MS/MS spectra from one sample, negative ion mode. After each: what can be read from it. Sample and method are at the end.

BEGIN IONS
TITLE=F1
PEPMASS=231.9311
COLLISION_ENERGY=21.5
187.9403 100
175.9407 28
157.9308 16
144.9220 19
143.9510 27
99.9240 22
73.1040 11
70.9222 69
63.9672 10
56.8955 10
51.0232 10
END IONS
Reads as inorganic or metal-containing ion. RT 2426 s.

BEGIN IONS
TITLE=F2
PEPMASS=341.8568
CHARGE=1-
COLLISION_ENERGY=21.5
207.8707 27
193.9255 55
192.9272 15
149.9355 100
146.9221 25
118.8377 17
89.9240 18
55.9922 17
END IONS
Reads as inorganic or metal-containing ion. RT 2426 s.

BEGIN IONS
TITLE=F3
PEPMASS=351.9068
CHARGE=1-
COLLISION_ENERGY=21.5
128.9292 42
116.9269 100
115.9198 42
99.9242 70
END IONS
Reads as inorganic or metal-containing ion. RT 2426 s.

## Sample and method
Species: Solanum lycopersicum
Instrument: Thermo Q Exactive Plus Orbitrap
Strain: Moneymaker
Material: roots
Method: C30 reversed phase, negative mode
Extract: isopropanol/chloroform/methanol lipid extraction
Treatment: hypoxia (48 h waterlogging)
This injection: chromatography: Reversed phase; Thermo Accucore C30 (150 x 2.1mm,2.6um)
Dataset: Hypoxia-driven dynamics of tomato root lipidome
